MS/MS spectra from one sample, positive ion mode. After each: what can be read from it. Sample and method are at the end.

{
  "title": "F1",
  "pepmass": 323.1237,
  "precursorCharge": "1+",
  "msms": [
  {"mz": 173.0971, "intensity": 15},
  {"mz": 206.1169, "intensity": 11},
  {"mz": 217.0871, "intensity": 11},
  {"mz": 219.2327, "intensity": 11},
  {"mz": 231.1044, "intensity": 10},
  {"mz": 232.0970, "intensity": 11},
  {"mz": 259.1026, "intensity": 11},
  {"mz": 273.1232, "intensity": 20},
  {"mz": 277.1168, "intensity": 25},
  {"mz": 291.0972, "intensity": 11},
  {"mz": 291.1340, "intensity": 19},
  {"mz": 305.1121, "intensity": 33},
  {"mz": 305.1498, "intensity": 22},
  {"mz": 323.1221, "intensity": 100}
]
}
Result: Losses from the precursor: CH4O to 291.0972. Observed at 2.3 min.

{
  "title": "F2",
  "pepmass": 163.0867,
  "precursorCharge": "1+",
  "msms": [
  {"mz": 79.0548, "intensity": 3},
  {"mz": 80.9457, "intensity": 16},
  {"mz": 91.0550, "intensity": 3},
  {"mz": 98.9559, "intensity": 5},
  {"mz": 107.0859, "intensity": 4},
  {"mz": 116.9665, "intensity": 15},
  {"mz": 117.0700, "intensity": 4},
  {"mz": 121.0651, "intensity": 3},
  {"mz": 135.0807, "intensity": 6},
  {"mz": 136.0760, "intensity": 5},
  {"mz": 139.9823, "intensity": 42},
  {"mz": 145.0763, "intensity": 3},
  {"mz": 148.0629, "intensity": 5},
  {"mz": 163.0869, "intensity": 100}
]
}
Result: Best ion formula, uncertain: C9H11N2O+. Observed at 2.4 min.

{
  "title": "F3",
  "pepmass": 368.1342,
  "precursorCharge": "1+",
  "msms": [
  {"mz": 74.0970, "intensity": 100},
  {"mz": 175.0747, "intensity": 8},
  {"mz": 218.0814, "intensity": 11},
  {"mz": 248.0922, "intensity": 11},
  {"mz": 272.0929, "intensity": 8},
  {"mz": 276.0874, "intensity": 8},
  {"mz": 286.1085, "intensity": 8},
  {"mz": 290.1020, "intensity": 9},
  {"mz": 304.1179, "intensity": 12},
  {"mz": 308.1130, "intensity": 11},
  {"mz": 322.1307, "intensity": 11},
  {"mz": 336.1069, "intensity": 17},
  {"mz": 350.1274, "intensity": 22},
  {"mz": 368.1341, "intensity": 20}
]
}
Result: Best ion formula, uncertain: C17H22NO8+. Estimated probability 0.84. Observed at 2.5 min.
Possible structures for C17H21NO8 [M+H]+ (probability): 0.10 COC(=O)C=C(Nc1cc(CCC(=O)O)c(OC)c(OC)c1)C(=O)OC; 0.90 something else
Peak formulas, by exact mass: 368.1341: C17H22NO8+ precursor; 308.1130: C15H18NO6+ loss of C2H4O2; 286.1085: C16H16NO4+ loss of CH6O4; 276.0874: C14H14NO5+ loss of C3H8O3; 272.0929: C15H14NO4+ loss of C2H8O4; 248.0922: C13H14NO4+; 218.0814: C12H12NO3+; 74.0970: C4H12N+

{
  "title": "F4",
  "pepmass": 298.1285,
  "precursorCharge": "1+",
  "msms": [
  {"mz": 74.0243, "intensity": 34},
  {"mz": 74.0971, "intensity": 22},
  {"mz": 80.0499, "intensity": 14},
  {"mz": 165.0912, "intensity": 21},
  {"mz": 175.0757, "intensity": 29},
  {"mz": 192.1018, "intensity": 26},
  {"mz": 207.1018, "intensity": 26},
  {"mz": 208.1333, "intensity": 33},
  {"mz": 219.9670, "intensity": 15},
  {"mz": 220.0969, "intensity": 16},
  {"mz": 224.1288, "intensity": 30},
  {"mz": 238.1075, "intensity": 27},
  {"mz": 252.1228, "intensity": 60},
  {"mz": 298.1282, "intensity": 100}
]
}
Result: Ion C14H20NO6+, likely [M+H]+ of C14H19NO6; structure open. Likely class: Carboxylic acids and derivatives. Estimated probability 0.94. Observed at 2.3 min.
Peak formulas, by exact mass: 298.1282: C14H20NO6+ precursor; 238.1075: C12H16NO4+ loss of C2H4O2; 224.1288: C12H18NO3+ loss of C2H2O3; 220.0969: C12H14NO3+ loss of C2H6O3; 208.1333: C12H18NO2+ loss of C2H2O4; 207.1018: C12H15O3+ loss of C2H5NO3; 192.1018: C11H14NO2+; 175.0757: C11H11O2+; 165.0912: C10H13O2+; 80.0499: C5H6N+; 74.0971: C4H12N+; 74.0243: C2H4NO2+

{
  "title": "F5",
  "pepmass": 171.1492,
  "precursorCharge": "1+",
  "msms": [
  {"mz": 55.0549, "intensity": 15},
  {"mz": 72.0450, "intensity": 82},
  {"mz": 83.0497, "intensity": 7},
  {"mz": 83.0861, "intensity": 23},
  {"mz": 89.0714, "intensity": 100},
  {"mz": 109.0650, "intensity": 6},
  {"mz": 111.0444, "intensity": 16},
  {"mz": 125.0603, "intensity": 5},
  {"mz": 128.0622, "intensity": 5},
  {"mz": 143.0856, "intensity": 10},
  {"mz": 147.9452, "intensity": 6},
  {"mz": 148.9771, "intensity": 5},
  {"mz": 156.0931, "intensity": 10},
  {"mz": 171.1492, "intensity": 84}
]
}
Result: [M+H]+ of C9H18N2O; best candidate, uncertain: 3-Cyclohexyl-1,1-dimethylurea, CN(C)C(=O)NC1CCCCC1. Estimated probability 0.54. Observed at 2.4 min.
Possible structures for C9H18N2O [M+H]+ (probability): 0.54 3-Cyclohexyl-1,1-dimethylurea, CN(C)C(=O)NC1CCCCC1; 0.46 something else
Peak formulas, by exact mass: 171.1492: C9H19N2O+ precursor; 89.0714: C3H9N2O+ loss of C6H10; 83.0861: C6H11+ loss of C3H8N2O; 83.0497: C5H7O+ loss of C4H12N2; 72.0450: C3H6NO+ loss of C6H13N; 55.0549: C4H7+

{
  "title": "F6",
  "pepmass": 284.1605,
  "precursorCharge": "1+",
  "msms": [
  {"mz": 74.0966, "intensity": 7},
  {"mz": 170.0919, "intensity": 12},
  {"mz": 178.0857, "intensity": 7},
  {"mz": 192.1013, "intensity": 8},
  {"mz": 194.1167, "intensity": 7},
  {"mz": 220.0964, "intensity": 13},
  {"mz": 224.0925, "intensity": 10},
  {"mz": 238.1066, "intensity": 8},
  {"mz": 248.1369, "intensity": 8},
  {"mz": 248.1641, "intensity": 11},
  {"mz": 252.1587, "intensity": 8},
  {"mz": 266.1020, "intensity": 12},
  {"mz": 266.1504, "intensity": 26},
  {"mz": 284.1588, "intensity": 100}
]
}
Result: Losses from the precursor: H2O to 266.1504. Fragments with one fitting formula: 74.0966 C4H12N+. Observed at 2.3 min.

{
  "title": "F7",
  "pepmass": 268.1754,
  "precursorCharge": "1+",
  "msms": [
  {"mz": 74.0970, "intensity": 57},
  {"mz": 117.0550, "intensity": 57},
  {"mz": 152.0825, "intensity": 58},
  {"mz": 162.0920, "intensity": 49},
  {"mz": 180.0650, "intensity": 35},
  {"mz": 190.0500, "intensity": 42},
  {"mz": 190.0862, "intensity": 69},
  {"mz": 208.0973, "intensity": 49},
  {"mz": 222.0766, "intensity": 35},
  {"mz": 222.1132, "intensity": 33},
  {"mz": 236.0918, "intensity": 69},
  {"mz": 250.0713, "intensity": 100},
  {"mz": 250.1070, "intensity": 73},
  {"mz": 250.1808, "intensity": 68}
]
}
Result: Best ion formula, uncertain: C11H26NO6+. This spectrum alone may not be enough to confirm it. Observed at 2.1 min.

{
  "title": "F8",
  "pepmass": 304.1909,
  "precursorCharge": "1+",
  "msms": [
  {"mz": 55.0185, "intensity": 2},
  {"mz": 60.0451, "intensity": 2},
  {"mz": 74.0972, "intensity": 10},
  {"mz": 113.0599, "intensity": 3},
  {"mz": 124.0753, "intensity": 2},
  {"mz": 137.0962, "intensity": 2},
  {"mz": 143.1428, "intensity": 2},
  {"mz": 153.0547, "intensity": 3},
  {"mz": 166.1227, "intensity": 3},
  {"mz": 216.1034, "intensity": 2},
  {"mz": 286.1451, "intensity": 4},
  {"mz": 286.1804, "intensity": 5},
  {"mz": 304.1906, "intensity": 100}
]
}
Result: Best ion formula, uncertain: C18H26NO3+. Estimated probability 0.89. Observed at 2.5 min.
Peak formulas, by exact mass: 304.1906: C18H26NO3+ precursor; 286.1804: C18H24NO2+ loss of H2O; 216.1034: C13H14NO2+ loss of C5H12O; 166.1227: C10H16NO+; 153.0547: C8H9O3+; 143.1428: C9H19O+; 137.0962: C9H13O+; 124.0753: C7H10NO+; 113.0599: C6H9O2+; 74.0972: C4H12N+; 60.0451: C2H6NO+; 55.0185: C3H3O+

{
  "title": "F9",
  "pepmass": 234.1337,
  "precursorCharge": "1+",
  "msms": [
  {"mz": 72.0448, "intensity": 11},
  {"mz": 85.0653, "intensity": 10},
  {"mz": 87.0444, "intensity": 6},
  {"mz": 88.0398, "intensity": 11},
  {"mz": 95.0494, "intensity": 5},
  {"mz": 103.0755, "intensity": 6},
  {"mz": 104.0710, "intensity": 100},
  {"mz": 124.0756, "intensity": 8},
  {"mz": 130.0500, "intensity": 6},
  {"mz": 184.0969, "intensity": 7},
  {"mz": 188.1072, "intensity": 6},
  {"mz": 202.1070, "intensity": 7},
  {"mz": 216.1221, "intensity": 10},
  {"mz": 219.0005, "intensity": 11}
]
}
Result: [M+H]+ of C10H19NO5; best candidate, uncertain: Methyl pantothenate, COC(=O)CCNC(=O)C(O)C(C)(C)CO. Likely class: Carboxylic acids and derivatives. Estimated probability 0.62. Observed at 2.4 min.
Possible structures for C10H19NO5 [M+H]+ (probability): 0.62 Methyl pantothenate, COC(=O)CCNC(=O)C(O)C(C)(C)CO; 0.38 something else
Peak formulas, by exact mass: 184.0969: C9H14NO3+ loss of CH6O2; 130.0500: C5H8NO3+; 124.0756: C7H10NO+; 104.0710: C4H10NO2+; 103.0755: C5H11O2+; 95.0494: C6H7O+; 88.0398: C3H6NO2+; 87.0444: C4H7O2+; 85.0653: C5H9O+; 72.0448: C3H6NO+

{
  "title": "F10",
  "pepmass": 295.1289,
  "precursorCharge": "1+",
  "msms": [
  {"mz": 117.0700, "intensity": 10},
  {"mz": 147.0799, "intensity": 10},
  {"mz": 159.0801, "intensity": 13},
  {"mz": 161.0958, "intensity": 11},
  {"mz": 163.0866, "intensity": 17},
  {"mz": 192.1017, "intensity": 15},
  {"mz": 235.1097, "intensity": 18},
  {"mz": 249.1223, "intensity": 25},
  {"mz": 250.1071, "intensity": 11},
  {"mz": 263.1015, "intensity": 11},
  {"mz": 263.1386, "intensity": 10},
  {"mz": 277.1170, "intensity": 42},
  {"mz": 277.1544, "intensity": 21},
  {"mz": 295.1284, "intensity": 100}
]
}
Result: Best ion formula, uncertain: C14H19N2O5+. Observed at 2.2 min.

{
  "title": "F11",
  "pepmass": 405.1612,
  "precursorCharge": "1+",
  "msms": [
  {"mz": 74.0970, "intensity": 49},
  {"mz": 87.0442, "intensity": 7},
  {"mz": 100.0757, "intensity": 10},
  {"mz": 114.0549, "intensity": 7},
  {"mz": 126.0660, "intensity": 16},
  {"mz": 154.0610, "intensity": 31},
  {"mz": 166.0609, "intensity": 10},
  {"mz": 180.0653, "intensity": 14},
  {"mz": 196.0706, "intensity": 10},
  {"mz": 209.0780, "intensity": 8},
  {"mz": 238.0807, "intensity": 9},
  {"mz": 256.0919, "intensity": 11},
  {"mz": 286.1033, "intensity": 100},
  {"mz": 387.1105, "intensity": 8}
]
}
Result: Fragments with one fitting formula: 114.0549 C5H8NO2+, 100.0757 C5H10NO+, 87.0442 C4H7O2+, 74.0970 C4H12N+. Observed at 2.3 min.

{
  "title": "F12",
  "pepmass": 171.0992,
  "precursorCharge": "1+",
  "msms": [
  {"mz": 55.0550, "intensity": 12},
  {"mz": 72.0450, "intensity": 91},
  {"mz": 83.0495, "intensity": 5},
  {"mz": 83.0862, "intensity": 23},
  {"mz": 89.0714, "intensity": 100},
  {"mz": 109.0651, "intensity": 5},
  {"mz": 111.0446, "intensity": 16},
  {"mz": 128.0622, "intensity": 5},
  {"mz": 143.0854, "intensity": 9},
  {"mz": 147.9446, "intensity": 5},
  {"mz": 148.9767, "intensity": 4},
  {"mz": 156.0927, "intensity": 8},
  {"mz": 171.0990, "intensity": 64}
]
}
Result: Fragments with one fitting formula: 111.0446 C6H7O2+. Observed at 2.4 min.

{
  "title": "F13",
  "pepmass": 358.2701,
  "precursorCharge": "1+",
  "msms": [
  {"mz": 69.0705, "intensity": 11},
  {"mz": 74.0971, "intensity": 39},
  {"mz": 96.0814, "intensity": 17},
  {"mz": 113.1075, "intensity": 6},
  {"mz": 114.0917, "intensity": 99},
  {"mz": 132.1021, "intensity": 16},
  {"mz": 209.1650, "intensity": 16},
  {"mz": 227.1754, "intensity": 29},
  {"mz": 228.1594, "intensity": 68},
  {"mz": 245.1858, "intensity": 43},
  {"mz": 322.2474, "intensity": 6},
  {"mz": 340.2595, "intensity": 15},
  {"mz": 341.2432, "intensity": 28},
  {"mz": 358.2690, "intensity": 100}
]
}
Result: Fragments with one fitting formula: 132.1021 C6H14NO2+, 114.0917 C6H12NO+, 113.1075 C6H13N2+, 96.0814 C6H10N+, 74.0971 C4H12N+, 69.0705 C5H9+. Observed at 2.3 min.

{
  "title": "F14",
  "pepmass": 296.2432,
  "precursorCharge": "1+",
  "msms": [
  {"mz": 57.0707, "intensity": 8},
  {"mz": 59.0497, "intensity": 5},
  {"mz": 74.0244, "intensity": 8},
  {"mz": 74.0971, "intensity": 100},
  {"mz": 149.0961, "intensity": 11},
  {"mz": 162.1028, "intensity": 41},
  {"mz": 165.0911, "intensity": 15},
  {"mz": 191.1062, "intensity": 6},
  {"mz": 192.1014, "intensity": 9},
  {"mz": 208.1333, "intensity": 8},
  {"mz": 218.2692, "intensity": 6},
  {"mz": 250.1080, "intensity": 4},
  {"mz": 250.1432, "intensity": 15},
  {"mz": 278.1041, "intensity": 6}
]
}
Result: Fragments with one fitting formula: 74.0971 C4H12N+. Observed at 2.4 min.

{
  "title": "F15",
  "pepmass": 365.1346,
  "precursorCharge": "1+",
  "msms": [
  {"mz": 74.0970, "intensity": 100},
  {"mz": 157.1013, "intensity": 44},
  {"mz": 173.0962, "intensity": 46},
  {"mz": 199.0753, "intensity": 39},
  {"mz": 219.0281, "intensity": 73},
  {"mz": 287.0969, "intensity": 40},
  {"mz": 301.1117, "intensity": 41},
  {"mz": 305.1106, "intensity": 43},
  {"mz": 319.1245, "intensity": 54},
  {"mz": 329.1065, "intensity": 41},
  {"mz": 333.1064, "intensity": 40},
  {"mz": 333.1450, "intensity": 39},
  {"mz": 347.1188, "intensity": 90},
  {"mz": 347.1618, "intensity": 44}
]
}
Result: Fragments with one fitting formula: 173.0962 C12H13O+, 157.1013 C12H13+, 74.0970 C4H12N+. Observed at 2.5 min.

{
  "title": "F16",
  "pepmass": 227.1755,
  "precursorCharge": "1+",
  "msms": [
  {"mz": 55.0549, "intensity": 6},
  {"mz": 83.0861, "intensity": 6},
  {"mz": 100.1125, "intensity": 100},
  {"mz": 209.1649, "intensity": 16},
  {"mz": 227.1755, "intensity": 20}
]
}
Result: Ion C12H23N2O2+, likely [M+H]+ of C12H22N2O2; structure open. Estimated probability 0.84. Observed at 2.2 min.
Possible structures for C12H22N2O2 [M+H]+ (probability): 0.40 1,8-diazacyclotetradecane-2,7-dione, O=C1CCCCC(=O)NCCCCCCN1; 0.60 something else
Peak formulas, by exact mass: 227.1755: C12H23N2O2+ precursor; 209.1649: C12H21N2O+ loss of H2O; 100.1125: C6H14N+; 83.0861: C6H11+; 55.0549: C4H7+

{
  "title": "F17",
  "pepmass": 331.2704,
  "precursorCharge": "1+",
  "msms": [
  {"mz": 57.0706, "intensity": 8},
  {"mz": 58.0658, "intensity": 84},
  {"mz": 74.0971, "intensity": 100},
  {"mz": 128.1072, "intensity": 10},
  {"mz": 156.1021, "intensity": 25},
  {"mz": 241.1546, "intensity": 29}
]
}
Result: Fragments with one fitting formula: 156.1021 C8H14NO2+, 128.1072 C7H14NO+, 74.0971 C4H12N+. Observed at 2.3 min.

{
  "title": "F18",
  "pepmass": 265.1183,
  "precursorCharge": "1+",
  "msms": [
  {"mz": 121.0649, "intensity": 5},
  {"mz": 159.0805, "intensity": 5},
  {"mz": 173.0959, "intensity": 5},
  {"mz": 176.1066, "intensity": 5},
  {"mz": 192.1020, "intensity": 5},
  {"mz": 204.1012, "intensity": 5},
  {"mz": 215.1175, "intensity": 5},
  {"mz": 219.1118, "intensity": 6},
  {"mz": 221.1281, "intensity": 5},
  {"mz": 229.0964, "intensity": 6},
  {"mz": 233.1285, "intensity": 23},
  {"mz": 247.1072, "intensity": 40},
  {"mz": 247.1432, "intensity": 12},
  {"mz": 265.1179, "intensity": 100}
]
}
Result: The ion is C13H17N2O4+. Observed at 2.2 min.

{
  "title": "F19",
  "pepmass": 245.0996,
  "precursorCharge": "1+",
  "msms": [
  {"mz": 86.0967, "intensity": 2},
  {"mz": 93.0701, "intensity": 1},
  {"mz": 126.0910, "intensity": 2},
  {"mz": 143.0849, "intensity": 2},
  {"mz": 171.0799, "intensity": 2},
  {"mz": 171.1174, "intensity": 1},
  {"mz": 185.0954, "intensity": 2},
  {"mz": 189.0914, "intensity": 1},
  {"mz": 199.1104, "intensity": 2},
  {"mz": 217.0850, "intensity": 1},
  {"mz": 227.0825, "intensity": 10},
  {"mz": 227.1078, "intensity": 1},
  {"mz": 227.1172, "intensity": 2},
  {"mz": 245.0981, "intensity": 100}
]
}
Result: Fragments with one fitting formula: 171.1174 C13H15+, 93.0701 C7H9+, 86.0967 C5H12N+. Possible markers: 86.0967 (leucine or isoleucine immonium). Observed at 2.1 min.

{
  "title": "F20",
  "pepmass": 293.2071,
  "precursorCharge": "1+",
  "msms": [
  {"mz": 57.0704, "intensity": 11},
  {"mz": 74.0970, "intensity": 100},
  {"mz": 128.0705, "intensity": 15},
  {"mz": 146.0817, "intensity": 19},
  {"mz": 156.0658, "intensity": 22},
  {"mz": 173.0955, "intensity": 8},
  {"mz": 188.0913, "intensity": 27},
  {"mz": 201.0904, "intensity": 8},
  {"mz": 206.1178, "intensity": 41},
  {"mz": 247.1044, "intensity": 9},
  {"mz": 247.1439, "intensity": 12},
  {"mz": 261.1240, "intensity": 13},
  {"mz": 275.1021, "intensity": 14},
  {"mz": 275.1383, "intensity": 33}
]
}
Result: Fragments with one fitting formula: 146.0817 C6H12NO3+, 74.0970 C4H12N+, 57.0704 C4H9+. Observed at 2.1 min.

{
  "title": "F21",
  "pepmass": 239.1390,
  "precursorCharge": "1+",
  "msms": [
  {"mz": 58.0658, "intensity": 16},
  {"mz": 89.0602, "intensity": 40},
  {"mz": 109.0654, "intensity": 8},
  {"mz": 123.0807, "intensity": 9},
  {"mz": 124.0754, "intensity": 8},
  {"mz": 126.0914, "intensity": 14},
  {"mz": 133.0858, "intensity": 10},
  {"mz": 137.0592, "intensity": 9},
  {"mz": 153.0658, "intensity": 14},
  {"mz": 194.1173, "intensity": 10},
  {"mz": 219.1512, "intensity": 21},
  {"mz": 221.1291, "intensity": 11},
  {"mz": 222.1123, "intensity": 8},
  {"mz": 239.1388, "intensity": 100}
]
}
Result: The ion is C12H19N2O3+. A better scan would help confirm this. Estimated probability 0.95. Observed at 2.2 min.
Peak formulas, by exact mass: 239.1388: C12H19N2O3+ precursor; 222.1123: C12H16NO3+ loss of NH3; 221.1291: C12H17N2O2+ loss of H2O; 194.1173: C11H16NO2+ loss of CH3NO; 153.0658: C7H9N2O2+ loss of C5H10O; 137.0592: C8H9O2+; 126.0914: C7H12NO+; 124.0754: C7H10NO+; 123.0807: C8H11O+; 109.0654: C7H9O+; 58.0658: C3H8N+

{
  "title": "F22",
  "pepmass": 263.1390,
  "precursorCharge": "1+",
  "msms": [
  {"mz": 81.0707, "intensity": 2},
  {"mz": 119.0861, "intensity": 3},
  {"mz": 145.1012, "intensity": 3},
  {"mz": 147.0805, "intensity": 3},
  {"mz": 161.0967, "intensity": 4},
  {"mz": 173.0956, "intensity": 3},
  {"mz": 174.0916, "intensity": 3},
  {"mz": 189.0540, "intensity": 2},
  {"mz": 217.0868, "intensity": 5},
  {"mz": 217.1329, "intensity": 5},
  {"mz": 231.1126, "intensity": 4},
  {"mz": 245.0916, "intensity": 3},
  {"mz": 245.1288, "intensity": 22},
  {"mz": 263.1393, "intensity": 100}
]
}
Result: Ion C14H19N2O3+, likely [M+H]+ of C14H18N2O3; structure open. Estimated probability 0.83. Observed at 2.1 min.
Peak formulas, by exact mass: 263.1393: C14H19N2O3+ precursor; 245.1288: C14H17N2O2+ loss of H2O; 231.1126: C13H15N2O2+ loss of CH4O; 217.0868: C13H13O3+ loss of CH6N2; 174.0916: C11H12NO+ loss of C3H7NO2; 161.0967: C11H13O+; 147.0805: C10H11O+; 145.1012: C11H13+; 119.0861: C9H11+; 81.0707: C6H9+

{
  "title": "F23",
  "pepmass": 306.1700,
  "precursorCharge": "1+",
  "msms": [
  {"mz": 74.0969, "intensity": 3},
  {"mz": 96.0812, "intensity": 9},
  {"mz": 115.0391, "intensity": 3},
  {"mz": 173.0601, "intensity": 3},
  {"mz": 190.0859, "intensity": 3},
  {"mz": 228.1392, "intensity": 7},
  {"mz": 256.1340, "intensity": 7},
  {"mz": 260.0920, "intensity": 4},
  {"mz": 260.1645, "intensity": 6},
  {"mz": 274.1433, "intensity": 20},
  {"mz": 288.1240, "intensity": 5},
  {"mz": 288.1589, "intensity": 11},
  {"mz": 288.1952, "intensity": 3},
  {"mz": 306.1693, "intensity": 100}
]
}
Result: Ion C17H24NO4+, likely [M+H]+ of C17H23NO4; structure open. Observed at 2.4 min.

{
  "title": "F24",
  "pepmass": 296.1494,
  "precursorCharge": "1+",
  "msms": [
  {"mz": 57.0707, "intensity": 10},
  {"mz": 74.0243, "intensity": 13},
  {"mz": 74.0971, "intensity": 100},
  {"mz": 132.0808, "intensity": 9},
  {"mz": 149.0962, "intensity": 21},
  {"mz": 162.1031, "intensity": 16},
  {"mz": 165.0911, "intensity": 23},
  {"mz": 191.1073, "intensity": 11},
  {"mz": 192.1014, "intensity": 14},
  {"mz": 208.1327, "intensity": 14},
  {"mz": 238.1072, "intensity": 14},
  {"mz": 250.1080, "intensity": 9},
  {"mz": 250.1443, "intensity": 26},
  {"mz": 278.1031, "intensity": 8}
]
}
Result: Losses from the precursor: CH2O2 to 250.1443. Formula candidates: C15H22NO5+, score 0.88. If right, neutral C15H21NO5, [M+H]+. Assuming C15H22NO5+: fragments: 250.1443 C14H20NO3+, 250.1080 C13H16NO4+, 191.1073 C12H15O2+, 165.0911 C10H13O2+, 149.0962 C10H13O+, 132.0808 C9H10N+, 74.0971 C4H12N+, 74.0243 C2H4NO2+, 57.0707 C4H9+. Observed at 2.4 min.

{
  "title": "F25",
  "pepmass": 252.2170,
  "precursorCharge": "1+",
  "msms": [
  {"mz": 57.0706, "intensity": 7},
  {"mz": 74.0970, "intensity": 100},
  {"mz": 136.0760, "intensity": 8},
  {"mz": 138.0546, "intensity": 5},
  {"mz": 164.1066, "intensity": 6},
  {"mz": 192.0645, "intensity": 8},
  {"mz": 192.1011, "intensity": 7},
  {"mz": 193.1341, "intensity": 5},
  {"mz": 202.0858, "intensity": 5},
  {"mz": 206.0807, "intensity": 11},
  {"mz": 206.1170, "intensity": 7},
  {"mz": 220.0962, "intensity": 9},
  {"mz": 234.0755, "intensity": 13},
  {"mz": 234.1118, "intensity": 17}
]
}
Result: Fragments with one fitting formula: 74.0970 C4H12N+. Observed at 2.2 min.

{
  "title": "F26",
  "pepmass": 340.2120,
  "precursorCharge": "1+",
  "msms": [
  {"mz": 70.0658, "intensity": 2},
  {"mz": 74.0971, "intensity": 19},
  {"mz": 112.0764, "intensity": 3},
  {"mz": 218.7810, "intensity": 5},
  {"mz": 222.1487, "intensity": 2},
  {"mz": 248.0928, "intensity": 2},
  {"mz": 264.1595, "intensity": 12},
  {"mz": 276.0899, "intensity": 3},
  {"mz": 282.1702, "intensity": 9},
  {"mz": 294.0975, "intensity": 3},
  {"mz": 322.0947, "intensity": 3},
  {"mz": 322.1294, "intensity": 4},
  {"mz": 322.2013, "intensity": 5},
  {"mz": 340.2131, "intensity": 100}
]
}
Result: Best ion formula, uncertain: C18H30NO5+. Estimated probability 0.76. Observed at 2.4 min.
Peak formulas, by exact mass: 340.2131: C18H30NO5+ precursor; 282.1702: C15H24NO4+ loss of C3H6O; 264.1595: C15H22NO3+ loss of C3H8O2; 222.1487: C13H20NO2+; 112.0764: C6H10NO+; 74.0971: C4H12N+; 70.0658: C4H8N+

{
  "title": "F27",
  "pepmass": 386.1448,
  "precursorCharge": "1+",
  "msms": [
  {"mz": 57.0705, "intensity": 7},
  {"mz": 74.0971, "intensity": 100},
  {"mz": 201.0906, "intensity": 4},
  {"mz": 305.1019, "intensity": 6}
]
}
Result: Best ion formula, uncertain: C17H24NO9+. A better scan would help confirm this. Estimated probability 0.77. Observed at 2.3 min.
Peak formulas, by exact mass: 57.0705: C4H9+

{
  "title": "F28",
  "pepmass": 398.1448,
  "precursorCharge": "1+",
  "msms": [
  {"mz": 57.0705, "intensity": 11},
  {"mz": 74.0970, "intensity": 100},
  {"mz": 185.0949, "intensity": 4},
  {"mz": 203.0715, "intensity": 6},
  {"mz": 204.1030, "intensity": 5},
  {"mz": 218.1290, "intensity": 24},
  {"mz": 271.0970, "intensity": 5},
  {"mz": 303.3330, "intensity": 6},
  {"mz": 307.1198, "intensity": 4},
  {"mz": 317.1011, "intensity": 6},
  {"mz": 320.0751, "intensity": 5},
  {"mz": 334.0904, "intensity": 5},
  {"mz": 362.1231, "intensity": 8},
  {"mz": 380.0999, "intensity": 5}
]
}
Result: Best ion formula, uncertain: C18H24NO9+. A better scan would help confirm this. Estimated probability 0.82. Observed at 2.4 min.
Peak formulas, by exact mass: 271.0970: C16H15O4+; 204.1030: C12H14NO2+; 203.0715: C12H11O3+; 74.0970: C4H12N+; 57.0705: C4H9+

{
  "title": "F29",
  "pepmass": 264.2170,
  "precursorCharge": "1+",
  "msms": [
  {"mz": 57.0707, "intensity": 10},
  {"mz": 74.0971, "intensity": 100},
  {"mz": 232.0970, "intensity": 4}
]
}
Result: Best ion formula, uncertain: C13H30NO4+. Estimated probability 0.72. Observed at 2.4 min.
Peak formulas, by exact mass: 74.0971: C4H12N+; 57.0707: C4H9+

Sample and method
Source given for the study: environmental samples
Acquired on: Q Exactive
Setting: CTD cast seawater
Material: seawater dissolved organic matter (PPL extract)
Method: LC-MS/MS positive mode, Q Exactive
Data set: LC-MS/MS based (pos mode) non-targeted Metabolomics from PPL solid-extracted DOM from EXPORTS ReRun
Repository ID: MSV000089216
